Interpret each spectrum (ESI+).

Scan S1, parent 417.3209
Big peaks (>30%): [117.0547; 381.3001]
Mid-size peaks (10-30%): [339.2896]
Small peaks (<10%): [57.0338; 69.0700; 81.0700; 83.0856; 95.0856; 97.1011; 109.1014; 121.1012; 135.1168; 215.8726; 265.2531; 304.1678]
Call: Best ion formula, uncertain: C23H45O6+. Elutes at 1376 s.
Peak assignments: m/z 69.0700 C5H9+; m/z 81.0700 C6H9+; m/z 83.0856 C6H11+; m/z 95.0856 C7H11+; m/z 97.1011 C7H13+; m/z 109.1014 C8H13+; m/z 117.0547 C5H9O3+; m/z 121.1012 C9H13+; m/z 135.1168 C10H15+; m/z 265.2531 C18H33O+; m/z 339.2896 C21H39O3+ (loss of C2H6O3); m/z 381.3001 C23H41O4+ (loss of 2 H2O)

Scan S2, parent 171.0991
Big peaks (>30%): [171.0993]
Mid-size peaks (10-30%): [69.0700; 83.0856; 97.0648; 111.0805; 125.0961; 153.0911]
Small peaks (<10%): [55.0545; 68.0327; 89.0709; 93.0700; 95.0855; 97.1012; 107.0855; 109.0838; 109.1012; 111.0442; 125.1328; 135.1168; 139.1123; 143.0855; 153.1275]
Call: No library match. No confident formula. Low-mass fragments fit 111.0442 C6H7O2+, 97.0648 C6H9O+. Elutes at 1382 s.

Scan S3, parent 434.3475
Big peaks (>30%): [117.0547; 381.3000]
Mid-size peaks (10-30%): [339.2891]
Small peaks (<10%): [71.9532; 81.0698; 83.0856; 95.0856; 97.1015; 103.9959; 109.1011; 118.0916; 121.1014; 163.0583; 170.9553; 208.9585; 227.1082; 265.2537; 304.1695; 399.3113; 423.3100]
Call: Best ion formula, uncertain: C23H48NO6+. Elutes at 1376 s.
Peak assignments: m/z 81.0698 C6H9+; m/z 83.0856 C6H11+; m/z 95.0856 C7H11+; m/z 97.1015 C7H13+; m/z 109.1011 C8H13+; m/z 117.0547 C5H9O3+; m/z 339.2891 C21H39O3+ (loss of C2H9NO3); m/z 381.3000 C23H41O4+ (loss of 2 H2O + NH3); m/z 399.3113 C23H43O5+ (loss of H2O + NH3)

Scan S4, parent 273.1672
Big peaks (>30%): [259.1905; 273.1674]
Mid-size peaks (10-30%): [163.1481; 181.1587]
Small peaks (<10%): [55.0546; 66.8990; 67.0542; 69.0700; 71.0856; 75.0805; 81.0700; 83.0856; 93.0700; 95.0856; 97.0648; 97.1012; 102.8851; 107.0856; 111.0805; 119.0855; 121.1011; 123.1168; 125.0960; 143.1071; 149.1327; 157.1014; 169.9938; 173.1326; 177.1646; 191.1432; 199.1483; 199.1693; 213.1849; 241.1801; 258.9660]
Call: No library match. No confident formula. Low-mass fragments fit 173.1326 C13H17+, 163.1481 C12H19+, 149.1327 C11H17+, 121.1011 C9H13+, 107.0856 C8H11+, 97.1012 C7H13+, 95.0856 C7H11+, 93.0700 C7H9+, 83.0856 C6H11+, 81.0700 C6H9+, 55.0546 C4H7+. Elutes at 1382 s.

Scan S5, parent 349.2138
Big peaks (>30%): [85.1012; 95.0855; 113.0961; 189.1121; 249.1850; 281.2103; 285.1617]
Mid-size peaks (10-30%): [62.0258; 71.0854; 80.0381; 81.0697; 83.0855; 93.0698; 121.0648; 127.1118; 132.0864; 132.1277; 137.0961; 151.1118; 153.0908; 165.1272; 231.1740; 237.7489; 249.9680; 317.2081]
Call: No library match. No confident formula. Low-mass fragments fit 165.1272 C11H17O+, 151.1118 C10H15O+, 137.0961 C9H13O+, 127.1118 C8H15O+, 121.0648 C8H9O+, 113.0961 C7H13O+, 95.0855 C7H11+, 93.0698 C7H9+, 85.1012 C6H13+, 83.0855 C6H11+, 81.0697 C6H9+, 71.0854 C5H11+. Elutes at 1380 s.

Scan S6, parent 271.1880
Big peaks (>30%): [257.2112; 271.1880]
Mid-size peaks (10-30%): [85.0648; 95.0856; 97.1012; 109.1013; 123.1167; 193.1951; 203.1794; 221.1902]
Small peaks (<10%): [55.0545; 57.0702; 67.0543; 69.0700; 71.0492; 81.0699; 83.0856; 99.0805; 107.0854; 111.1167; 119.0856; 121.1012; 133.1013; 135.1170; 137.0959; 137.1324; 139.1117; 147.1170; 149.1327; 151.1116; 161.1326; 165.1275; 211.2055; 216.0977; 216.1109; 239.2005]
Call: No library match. No confident formula. Low-mass fragments fit 71.0492 C4H7O+, 69.0700 C5H9+, 67.0543 C5H7+, 57.0702 C4H9+. Elutes at 1378 s.

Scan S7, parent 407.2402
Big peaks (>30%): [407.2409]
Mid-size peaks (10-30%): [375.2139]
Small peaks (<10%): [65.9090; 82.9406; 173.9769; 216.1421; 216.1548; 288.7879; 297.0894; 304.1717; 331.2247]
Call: Best ion formula, uncertain: C21H36NaO6+. This ion alone may not settle the call. Elutes at 1378 s.

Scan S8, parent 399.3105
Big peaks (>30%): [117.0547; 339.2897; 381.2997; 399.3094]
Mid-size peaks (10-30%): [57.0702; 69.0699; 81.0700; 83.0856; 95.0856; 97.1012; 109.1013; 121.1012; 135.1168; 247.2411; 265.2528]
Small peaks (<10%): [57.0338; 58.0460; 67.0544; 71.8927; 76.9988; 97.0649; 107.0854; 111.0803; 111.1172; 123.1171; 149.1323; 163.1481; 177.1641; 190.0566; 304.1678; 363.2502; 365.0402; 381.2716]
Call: Best ion formula, uncertain: C23H43O5+. Elutes at 1375 s.
Peak assignments: m/z 57.0338 C3H5O+; m/z 57.0702 C4H9+; m/z 67.0544 C5H7+; m/z 69.0699 C5H9+; m/z 81.0700 C6H9+; m/z 83.0856 C6H11+; m/z 95.0856 C7H11+; m/z 97.0649 C6H9O+; m/z 97.1012 C7H13+; m/z 107.0854 C8H11+; m/z 109.1013 C8H13+; m/z 111.0803 C7H11O+; m/z 111.1172 C8H15+; m/z 117.0547 C5H9O3+; m/z 121.1012 C9H13+; m/z 123.1171 C9H15+; m/z 135.1168 C10H15+; m/z 149.1323 C11H17+; m/z 163.1481 C12H19+; m/z 177.1641 C13H21+; m/z 265.2528 C18H33O+; m/z 339.2897 C21H39O3+ (loss of C2H4O2); m/z 381.2997 C23H41O4+ (loss of H2O); m/z 399.3094 C23H43O5+ precursor

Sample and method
Listed for the study as a whole: Synechococcus, environmental samples
Mass spectrometer: Q Exactive HF
Preparation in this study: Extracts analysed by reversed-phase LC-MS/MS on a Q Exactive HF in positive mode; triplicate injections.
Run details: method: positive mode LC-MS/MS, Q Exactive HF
Title: DOM Interlab-LCMS 2021 - Lab24
Tags: InterLab Study, DOM
